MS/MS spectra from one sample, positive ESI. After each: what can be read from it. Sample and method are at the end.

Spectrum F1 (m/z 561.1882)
84.081 = 4 C5H10N+
86.097 = 5 C5H12N+
116.071 = 5 C5H10NO2+
126.055 = 6 C6H8NO2+
138.055 = 27 C7H8NO2+
226.069 = 11 C8H13NNaO5+
244.079 = 7 C8H15NNaO6+
268.079 = 11 C10H15NNaO6+
286.090 = 13 C10H17NNaO7+
316.100 = 20 C11H19NNaO8+
471.160 = 12 C18H28N2NaO11+ (loss of C3H6O3)
489.170 = 29 C18H30N2NaO12+ (loss of C3H4O2)
543.176 = 4
561.190 = 100 C21H34N2NaO14+ precursor
Annotation?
C21H34N2NaO14+; most likely C21H34N2O14 as [M+Na]+. No structure assigned. Likely class: Organooxygen compounds. Estimated probability 0.86. It comes off at 144 s.
Chance of each structure for C21H34N2O14 [M+Na]+: 19% (DAG)(NAM)-None, CC(=O)NC1C(OC2C(CO)OC(O)C(NC(C)=O)C2OC(C)C(=O)O)OC(COC(C)=O)C(O)C1O | 3% CC(=O)NC1C(OC2C(CO)OC(O)C(NC(C)=O)C2OC(C)C(=O)O)OC(CO)C(OC(C)=O)C1O (in silico) | 78% not listed

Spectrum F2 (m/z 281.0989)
84.081 = 5 C5H10N+ (loss of C5H3N5O4)
86.097 = 12
120.066 = 10 C4H10NO3+ (loss of C6H3N5O)
120.081 = 6
129.102 = 3
136.062 = 100 C5H6N5+ (loss of C5H7NO4)
137.060 = 4
162.041 = 74 C6H4N5O+ (loss of C4H9NO3)
164.093 = 4
165.097 = 4
166.086 = 3
182.082 = 6
264.160 = 3
281.100 = 18 C10H13N6O4+ precursor
Which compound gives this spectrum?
Tentatively 3-hydroxy-2-(7H-purin-6-ylcarbamoylamino)butanoic acid, CC(O)C(NC(=O)Nc1ncnc2nc[nH]c12)C(=O)O (C10H12N6O4, [M+H]+). Estimated probability 0.64. It comes off at 145 s.
Chance of each structure for C10H12N6O4 [M+H]+: 64% 3-hydroxy-2-(7H-purin-6-ylcarbamoylamino)butanoic acid, CC(O)C(NC(=O)Nc1ncnc2nc[nH]c12)C(=O)O | 36% not listed

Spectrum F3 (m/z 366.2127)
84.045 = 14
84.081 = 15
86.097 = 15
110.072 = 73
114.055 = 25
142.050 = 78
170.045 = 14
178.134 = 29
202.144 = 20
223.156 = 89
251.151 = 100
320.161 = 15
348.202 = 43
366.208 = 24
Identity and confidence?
Mass differences fit H2O to 348.202. Low-mass fragments fit 142.050 C6H8NO3+, 114.055 C5H8NO2+, 110.072 C5H8N3+, 86.097 C5H12N+, 84.081 C5H10N+, 84.045 C4H6NO+. Formula: undetermined. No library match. It comes off at 146 s.

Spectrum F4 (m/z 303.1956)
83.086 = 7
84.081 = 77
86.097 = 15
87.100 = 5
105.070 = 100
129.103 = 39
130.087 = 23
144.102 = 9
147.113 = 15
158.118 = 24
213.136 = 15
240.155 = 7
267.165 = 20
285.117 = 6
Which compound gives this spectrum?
Low-mass fragments fit 129.103 C6H13N2O+, 105.070 C8H9+, 86.097 C5H12N+, 84.081 C5H10N+, 83.086 C6H11+. Formula: undetermined. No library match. It comes off at 147 s.

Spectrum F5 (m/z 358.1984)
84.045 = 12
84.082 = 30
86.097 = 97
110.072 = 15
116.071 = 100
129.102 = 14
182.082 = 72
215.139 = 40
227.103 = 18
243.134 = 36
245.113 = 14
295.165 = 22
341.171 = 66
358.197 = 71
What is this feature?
Mass differences fit NH3 to 341.171. Ranked ion formulas (unconfirmed): C16H28N3O6+ (94% of fragment height). The first would be C16H27N3O6 as [M+H]+. If C16H28N3O6+: main product ions: 341.171 C16H25N2O6+, 295.165 C15H23N2O4+, 243.134 C11H19N2O4+, 227.103 C10H15N2O4+, 215.139 C10H19N2O3+, 182.082 C9H12NO3+, 129.102 C6H13N2O+, 116.071 C5H10NO2+, 110.072 C5H8N3+, 86.097 C5H12N+, 84.082 C5H10N+, 84.045 C4H6NO+. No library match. It comes off at 147 s.

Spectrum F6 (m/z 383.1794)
84.081 = 12 C5H10N+
86.097 = 7 C5H12N+
116.071 = 10 C5H10NO2+
138.053 = 17 C5H9NNaO2+
154.084 = 7 C6H13NNaO2+
171.051 = 5 C4H11O7+
196.095 = 14 C8H15NNaO3+ (loss of C8H13NO4)
213.123 = 12 C10H17N2O3+ (loss of C6H11NaO4)
240.120 = 8 C10H19NNaO4+ (loss of C6H9NO3)
251.137 = 36 C11H20N2NaO3+ (loss of C5H8O4)
286.127 = 14 C11H21NNaO6+ (loss of C5H7NO)
293.147 = 21 C13H22N2NaO4+ (loss of C3H6O3)
347.159 = 17
383.180 = 100 C16H28N2NaO7+ precursor
What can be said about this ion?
C16H28N2NaO7+; most likely C16H28N2O7 as [M+Na]+. No structure assigned. Estimated probability 0.87. It comes off at 149 s.

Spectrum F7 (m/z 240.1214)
84.081 = 3 C5H10N+ (loss of C5H9NaO4)
86.097 = 2 C5H12N+ (loss of C5H7NaO4)
108.045 = 15 C6H6NO+ (loss of C4H13NaO3)
126.055 = 14 C6H8NO2+ (loss of C4H11NaO2)
151.021 = 4
179.104 = 3 C9H16NaO2+ (loss of CH3NO2)
180.066 = 2
194.081 = 2
194.116 = 2 C9H17NNaO2+ (loss of CH2O2)
195.099 = 10 C9H16NaO3+ (loss of CH3NO)
222.077 = 3
222.113 = 4
223.093 = 2
240.122 = 100 C10H19NNaO4+ precursor
Annotation?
Best ion formula, uncertain: C10H19NNaO4+. Another ion of the same compound would help confirm this. Estimated probability 0.85. It comes off at 150 s.

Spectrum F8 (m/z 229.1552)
86.097 = 52 C5H12N+ (loss of C6H9NO3)
116.071 = 100 C5H10NO2+ (loss of C6H11NO)
130.086 = 15 C6H12NO2+ (loss of C5H9NO)
141.102 = 3
211.108 = 3
229.155 = 16 C11H21N2O3+ precursor
Best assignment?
Tentatively H-Ile-Pro-OH, CCC(C)C(N)C(=O)N1CCCC1C(=O)O or a related isomer (C11H20N2O3, [M+H]+). Likely class: Carboxylic acids and derivatives. Estimated probability 0.51. It comes off at 151 s.
Chance of each structure for C11H20N2O3 [M+H]+: 18% H-Ile-Pro-OH, CCC(C)C(N)C(=O)N1CCCC1C(=O)O | 14% Leucylproline, CC(C)CC(N)C(=O)N1CCCC1C(=O)O | 68% not listed

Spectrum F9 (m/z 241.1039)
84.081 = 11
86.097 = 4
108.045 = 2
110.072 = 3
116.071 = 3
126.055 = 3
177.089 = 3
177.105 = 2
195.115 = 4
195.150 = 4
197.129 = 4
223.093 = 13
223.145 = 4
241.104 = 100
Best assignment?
Mass differences fit H2O to 223.093, CH2O2 + H2O to 177.089. Low-mass fragments fit 110.072 C5H8N3+. Formula: undetermined. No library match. It comes off at 152 s.

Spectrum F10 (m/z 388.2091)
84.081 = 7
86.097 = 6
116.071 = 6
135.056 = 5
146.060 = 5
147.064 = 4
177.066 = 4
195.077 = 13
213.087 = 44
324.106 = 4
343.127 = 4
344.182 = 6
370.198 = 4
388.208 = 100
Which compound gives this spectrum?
Ranked ion formulas (unconfirmed): C17H30N3O7+ (88% of fragment height). The first would be C17H29N3O7 as [M+H]+. If C17H30N3O7+: peaks explained: 370.198 C17H28N3O6+, 344.182 C15H26N3O6+, 213.087 C9H13N2O4+, 195.077 C9H11N2O3+, 177.066 C9H9N2O2+, 146.060 C9H8NO+, 135.056 C7H7N2O+, 116.071 C5H10NO2+, 86.097 C5H12N+, 84.081 C5H10N+. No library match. It comes off at 152 s.

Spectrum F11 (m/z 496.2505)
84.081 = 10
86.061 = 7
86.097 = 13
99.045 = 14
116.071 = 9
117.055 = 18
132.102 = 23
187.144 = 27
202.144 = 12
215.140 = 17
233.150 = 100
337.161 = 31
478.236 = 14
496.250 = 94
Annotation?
Low-mass fragments fit 132.102 C6H14NO2+, 117.055 C5H9O3+, 116.071 C5H10NO2+, 99.045 C5H7O2+, 86.097 C5H12N+, 86.061 C4H8NO+, 84.081 C5H10N+. Ranked ion formulas (unconfirmed): C20H38N3O11+ (95% of fragment height). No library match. It comes off at 152 s.

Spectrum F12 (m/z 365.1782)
84.081 = 17 C5H10N+
86.097 = 9 C5H12N+
89.072 = 7 C3H9N2O+
116.071 = 7 C5H10NO2+
120.081 = 6 C8H10N+
129.103 = 11 C6H13N2O+
139.050 = 8 C6H7N2O2+
155.043 = 20 C4H8N2NaO3+
183.077 = 5 C8H11N2O3+ (loss of C7H15N2NaO2)
200.104 = 5 C8H14N3O3+ (loss of C7H12NNaO2)
222.122 = 13 C9H17N3NaO2+ (loss of C6H9NO3)
252.096 = 7 C9H15N3NaO4+ (loss of C6H11NO)
268.127 = 35 C10H19N3NaO4+ (loss of C5H7NO)
365.179 = 100 C15H26N4NaO5+ precursor
Best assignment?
C15H26N4NaO5+; most likely C15H26N4O5 as [M+Na]+. No structure assigned. This scan alone may not settle the call. Estimated probability 0.84. It comes off at 153 s.

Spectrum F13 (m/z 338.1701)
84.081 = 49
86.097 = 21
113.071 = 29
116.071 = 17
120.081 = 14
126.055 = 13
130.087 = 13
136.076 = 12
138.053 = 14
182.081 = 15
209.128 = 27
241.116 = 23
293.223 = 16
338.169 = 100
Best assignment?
Mass differences fit C5H7NO3 to 209.128. Low-mass fragments fit 136.076 C8H10NO+, 130.087 C6H12NO2+, 126.055 C6H8NO2+, 120.081 C8H10N+, 116.071 C5H10NO2+, 113.071 C5H9N2O+, 86.097 C5H12N+, 84.081 C5H10N+. Formula: undetermined. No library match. It comes off at 153 s.

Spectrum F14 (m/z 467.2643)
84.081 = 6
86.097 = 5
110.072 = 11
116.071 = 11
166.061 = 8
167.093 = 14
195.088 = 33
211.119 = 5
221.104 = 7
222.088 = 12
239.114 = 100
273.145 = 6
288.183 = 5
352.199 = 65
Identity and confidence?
Low-mass fragments fit 167.093 C7H11N4O+, 116.071 C5H10NO2+, 110.072 C5H8N3+, 86.097 C5H12N+, 84.081 C5H10N+. Formula: undetermined. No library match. It comes off at 155 s.

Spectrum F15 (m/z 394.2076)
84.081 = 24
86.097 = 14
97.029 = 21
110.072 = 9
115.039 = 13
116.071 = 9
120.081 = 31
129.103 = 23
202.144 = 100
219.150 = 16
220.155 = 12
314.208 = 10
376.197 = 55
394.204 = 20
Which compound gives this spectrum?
Mass differences fit H2O to 376.197. Low-mass fragments fit 129.103 C6H13N2O+, 120.081 C8H10N+, 116.071 C5H10NO2+, 115.039 C5H7O3+, 110.072 C5H8N3+, 97.029 C5H5O2+, 86.097 C5H12N+, 84.081 C5H10N+. Formula: undetermined. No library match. It comes off at 156 s.

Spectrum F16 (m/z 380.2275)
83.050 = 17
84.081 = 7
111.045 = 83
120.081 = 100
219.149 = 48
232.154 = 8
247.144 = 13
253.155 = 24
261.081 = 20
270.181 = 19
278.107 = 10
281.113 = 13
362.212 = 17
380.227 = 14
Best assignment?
Low-mass fragments fit 120.081 C8H10N+, 111.045 C6H7O2+, 84.081 C5H10N+, 83.050 C5H7O+. Formula: undetermined. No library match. It comes off at 156 s.

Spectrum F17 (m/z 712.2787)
84.045 = 3
96.045 = 5 C5H6NO+
98.061 = 3
126.055 = 14 C6H8NO2+
138.055 = 100 C7H8NO2+
144.066 = 3
168.066 = 39 C8H10NO3+
186.076 = 6 C8H12NO4+
204.087 = 9 C8H14NO5+
276.108 = 3
419.166 = 13 C17H27N2O10+
Identity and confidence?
C28H46N3O18+; most likely C28H45N3O18 as [M+H]+. No structure assigned. Estimated probability 0.74. It comes off at 157 s.

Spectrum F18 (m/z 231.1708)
86.097 = 54 C5H12N+ (loss of C6H11NO3)
100.076 = 34 C5H10NO+ (loss of C6H13NO2)
101.060 = 8 C5H9O2+ (loss of C6H14N2O)
112.076 = 4
118.087 = 30 C5H12NO2+ (loss of C6H11NO)
132.102 = 11 C6H14NO2+ (loss of C5H9NO)
158.097 = 4
168.138 = 21 C10H18NO+ (loss of CH5NO2)
185.100 = 4
196.133 = 11 C11H18NO2+ (loss of H2O + NH3)
213.095 = 7
213.160 = 5 C11H21N2O2+ (loss of H2O)
214.144 = 100 C11H20NO3+ (loss of NH3)
231.170 = 45 C11H23N2O3+ precursor
Best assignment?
Tentatively 2-(5-aminopentanoylamino)-4-methylpentanoic acid, CC(C)CC(NC(=O)CCCCN)C(=O)O or a related isomer (C11H22N2O3, [M+H]+). Likely class: Carboxylic acids and derivatives. Estimated probability 0.62. It comes off at 157 s.
Chance of each structure for C11H22N2O3 [M+H]+: 62% 2-(5-aminopentanoylamino)-4-methylpentanoic acid, CC(C)CC(NC(=O)CCCCN)C(=O)O | 38% not listed

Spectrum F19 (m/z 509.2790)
84.081 = 8 C5H10N+
112.113 = 34 C7H14N+
129.139 = 40 C7H17N2+
155.118 = 4 C8H15N2O+
170.060 = 6 C11H8NO+
214.087 = 3 C13H12NO2+
265.050 = 2 C16H9O4+
307.060 = 8 C18H11O5+
363.134 = 2 C21H19N2O4+ (loss of C7H18N2O)
364.118 = 32 C21H18NO5+ (loss of C7H19N3)
366.134 = 2 C21H20NO5+ (loss of C7H17N3)
435.192 = 16 C25H27N2O5+ (loss of C3H10N2)
492.250 = 9 C28H34N3O5+ (loss of NH3)
509.277 = 100 C28H37N4O5+ precursor
Identity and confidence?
C28H37N4O5+; most likely C28H36N4O5 as [M+H]+. No structure assigned. This scan alone may not settle the call. Estimated probability 0.76. It comes off at 158 s.

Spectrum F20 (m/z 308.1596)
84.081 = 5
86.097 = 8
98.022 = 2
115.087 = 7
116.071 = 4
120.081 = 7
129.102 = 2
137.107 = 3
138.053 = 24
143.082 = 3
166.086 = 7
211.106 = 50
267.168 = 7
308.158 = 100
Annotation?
Low-mass fragments fit 143.082 C6H11N2O2+, 137.107 C8H13N2+, 120.081 C8H10N+, 116.071 C5H10NO2+, 115.087 C5H11N2O+, 86.097 C5H12N+, 84.081 C5H10N+. Formula: undetermined. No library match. It comes off at 161 s.

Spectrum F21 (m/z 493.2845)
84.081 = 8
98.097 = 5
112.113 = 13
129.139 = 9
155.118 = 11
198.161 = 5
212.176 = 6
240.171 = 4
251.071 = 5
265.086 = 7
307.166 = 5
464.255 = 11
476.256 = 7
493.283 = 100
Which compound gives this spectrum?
Low-mass fragments fit 155.118 C8H15N2O+, 129.139 C7H17N2+, 112.113 C7H14N+, 98.097 C6H12N+, 84.081 C5H10N+. Formula: undetermined. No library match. It comes off at 161 s.

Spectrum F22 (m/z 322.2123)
84.081 = 2 C5H10N+
86.097 = 3 C5H12N+
116.071 = 1 C5H10NO2+
138.053 = 3
151.123 = 11 C9H15N2+ (loss of C8H13NO3)
225.121 = 6
234.197 = 2 C14H24N3+ (loss of C3H4O3)
235.181 = 5 C14H23N2O+ (loss of C3H5NO2)
263.103 = 1
276.207 = 3 C16H26N3O+ (loss of CH2O2)
278.223 = 15 C16H28N3O+ (loss of CO2)
280.202 = 8 C15H26N3O2+ (loss of C2H2O)
304.203 = 1 C17H26N3O2+ (loss of H2O)
322.212 = 100 C17H28N3O3+ precursor
Which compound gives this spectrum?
Best ion formula, uncertain: C17H28N3O3+. This scan alone may not settle the call. Estimated probability 0.76. It comes off at 163 s.
Chance of each structure for C17H27N3O3 [M+H]+: 12% CC(=O)NC(CCCCNCCCCc1cccnc1)C(=O)O (in silico) | 88% not listed

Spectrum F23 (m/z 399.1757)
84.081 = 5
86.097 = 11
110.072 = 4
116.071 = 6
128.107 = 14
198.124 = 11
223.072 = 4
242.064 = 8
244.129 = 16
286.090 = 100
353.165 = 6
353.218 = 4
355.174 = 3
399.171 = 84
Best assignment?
Low-mass fragments fit 128.107 C7H14NO+, 116.071 C5H10NO2+, 86.097 C5H12N+, 84.081 C5H10N+. Formula: undetermined. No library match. It comes off at 164 s.

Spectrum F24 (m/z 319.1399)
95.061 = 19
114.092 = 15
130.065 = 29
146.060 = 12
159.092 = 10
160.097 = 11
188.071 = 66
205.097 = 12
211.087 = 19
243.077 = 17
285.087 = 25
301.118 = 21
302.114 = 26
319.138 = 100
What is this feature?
Mass differences fit NH3 to 302.114. Ranked ion formulas (unconfirmed): C15H19N4O4+ (80% of fragment height). The first would be C15H18N4O4 as [M+H]+. If C15H19N4O4+: peaks explained: 302.114 C15H16N3O4+, 243.077 C13H11N2O3+, 211.087 C13H11N2O+, 205.097 C11H13N2O2+, 188.071 C11H10NO2+, 160.097 C7H14NO3+, 159.092 C10H11N2+, 146.060 C9H8NO+, 130.065 C9H8N+, 114.092 C6H12NO+, 95.061 C5H7N2+. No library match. It comes off at 164 s.

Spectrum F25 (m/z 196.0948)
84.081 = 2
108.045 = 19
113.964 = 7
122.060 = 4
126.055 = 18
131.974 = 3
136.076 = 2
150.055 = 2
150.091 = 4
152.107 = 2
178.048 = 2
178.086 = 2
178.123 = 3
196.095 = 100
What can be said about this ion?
Mass differences fit H2O to 178.086. Low-mass fragments fit 126.055 C6H8NO2+, 122.060 C7H8NO+, 84.081 C5H10N+. Formula: undetermined. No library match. It comes off at 165 s.

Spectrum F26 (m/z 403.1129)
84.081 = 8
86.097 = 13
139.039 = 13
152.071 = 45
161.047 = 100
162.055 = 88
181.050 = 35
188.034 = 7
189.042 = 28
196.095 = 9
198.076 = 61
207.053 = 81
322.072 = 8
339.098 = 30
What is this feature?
Mass differences fit CH2O2 + H2O to 339.098. Ranked ion formulas (unconfirmed): C19H19N2O8+ (97% of fragment height). The first would be C19H18N2O8 as [M+H]+. If C19H19N2O8+: main product ions: 339.098 C18H15N2O5+, 322.072 C18H12NO5+, 198.076 C9H12NO4+, 188.034 C10H6NO3+, 181.050 C9H9O4+, 162.055 C9H8NO2+, 152.071 C8H10NO2+, 139.039 C7H7O3+, 86.097 C5H12N+, 84.081 C5H10N+. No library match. It comes off at 165 s.

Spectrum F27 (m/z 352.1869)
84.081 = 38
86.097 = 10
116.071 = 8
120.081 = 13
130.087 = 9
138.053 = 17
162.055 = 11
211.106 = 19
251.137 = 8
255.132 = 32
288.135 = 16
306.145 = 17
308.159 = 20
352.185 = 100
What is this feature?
Mass differences fit C2H6O to 306.145. Low-mass fragments fit 130.087 C6H12NO2+, 120.081 C8H10N+, 116.071 C5H10NO2+, 86.097 C5H12N+, 84.081 C5H10N+. Formula: undetermined. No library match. It comes off at 165 s.

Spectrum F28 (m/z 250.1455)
86.097 = 3 C5H12N+ (loss of C9H8O3)
100.113 = 5 C6H14N+ (loss of C8H6O3)
105.070 = 71 C8H9+ (loss of C6H11NO3)
114.055 = 4 C5H8NO2+ (loss of C9H12O)
134.097 = 21 C9H12N+ (loss of C5H8O3)
150.059 = 4
151.062 = 4
163.059 = 5
176.107 = 4 C11H14NO+ (loss of C3H6O2)
192.102 = 4 C11H14NO2+ (loss of C3H6O)
209.064 = 4
232.134 = 9 C14H18NO2+ (loss of H2O)
232.155 = 5
250.144 = 100 C14H20NO3+ precursor
Best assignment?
Best ion formula, uncertain: C14H20NO3+. Estimated probability 0.50. It comes off at 165 s.

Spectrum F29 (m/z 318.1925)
86.097 = 7 C5H12N+
99.045 = 29 C5H7O2+
116.071 = 4 C5H10NO2+
123.081 = 16 C8H11O+ (loss of C7H17NO5)
151.076 = 31 C9H11O2+ (loss of C6H17NO4)
179.070 = 7
195.102 = 18
199.097 = 6 C10H15O4+ (loss of C5H13NO2)
202.144 = 16 C10H20NO3+ (loss of C5H8O3)
213.112 = 30 C11H17O4+ (loss of C4H11NO2)
241.107 = 15 C12H17O5+ (loss of C3H11NO)
259.118 = 69 C12H19O6+ (loss of C3H9N)
300.181 = 8 C15H26NO5+ (loss of H2O)
318.191 = 100 C15H28NO6+ precursor
Identity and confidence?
Best ion formula, uncertain: C15H28NO6+. Estimated probability 0.78. It comes off at 166 s.

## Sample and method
Organism or sample type: Mus musculus
Instrument: Q Exactive
Preparation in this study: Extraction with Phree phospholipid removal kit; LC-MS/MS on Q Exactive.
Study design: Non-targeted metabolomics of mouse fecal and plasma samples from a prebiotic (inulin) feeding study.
Material: feces
Treatment: inulin prebiotic
Extract: Phree phospholipid removal kit
Title: Plasma and Fecal Samples
